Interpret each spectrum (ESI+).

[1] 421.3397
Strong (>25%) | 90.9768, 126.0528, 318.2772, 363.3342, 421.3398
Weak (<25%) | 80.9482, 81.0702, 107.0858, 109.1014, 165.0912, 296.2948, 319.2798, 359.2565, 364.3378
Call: [M+Na]+ of C23H46N2O3; a weak lead is pendecamaine, CCCCCCCCCCCCCCCC(=O)NCCC[N+](C)(C)CC(=O)[O-] or something close to it. Confidence 0.66. tR 5.3 min.
Possible structures for C23H46N2O3 [M+Na]+ (probability): 0.66 pendecamaine, CCCCCCCCCCCCCCCC(=O)NCCC[N+](C)(C)CC(=O)[O-]; 0.34 other
Annotated peaks: 81.0702 C6H9+; 107.0858 C8H11+; 109.1014 C8H13+; 126.0528 C4H9NNaO2+; 165.0912 C10H13O2+; 296.2948 C19H38NO+; 318.2772 C19H37NNaO+; 363.3342 C21H44N2NaO+; 421.3398 precursor

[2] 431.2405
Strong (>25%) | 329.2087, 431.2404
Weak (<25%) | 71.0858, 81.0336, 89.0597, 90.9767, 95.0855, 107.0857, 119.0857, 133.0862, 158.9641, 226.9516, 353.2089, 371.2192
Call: Best ion formula, uncertain: C23H36NaO6+. Confidence 0.83. tR 5.1 min.
Annotated peaks: 71.0858 C5H11+; 81.0336 C5H5O+; 95.0855 C7H11+; 107.0857 C8H11+; 119.0857 C9H11+; 329.2087 C19H30NaO3+; 353.2089 C21H30NaO3+; 371.2192 C21H32NaO4+; 431.2404 precursor

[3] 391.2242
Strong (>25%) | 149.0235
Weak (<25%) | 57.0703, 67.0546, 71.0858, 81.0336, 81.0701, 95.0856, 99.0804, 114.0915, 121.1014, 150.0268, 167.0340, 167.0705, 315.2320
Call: By mass alone: 114.0915 C6H12NO+, 71.0858 C5H11+, 57.0703 C4H9+. No confident formula. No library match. tR 5.3 min.

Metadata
Species: Homo sapiens
Instrument: Q Exactive
Study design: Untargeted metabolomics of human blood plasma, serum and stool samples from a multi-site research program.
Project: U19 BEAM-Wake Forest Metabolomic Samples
Keywords: Serum, Plasma, Fecal
Accession: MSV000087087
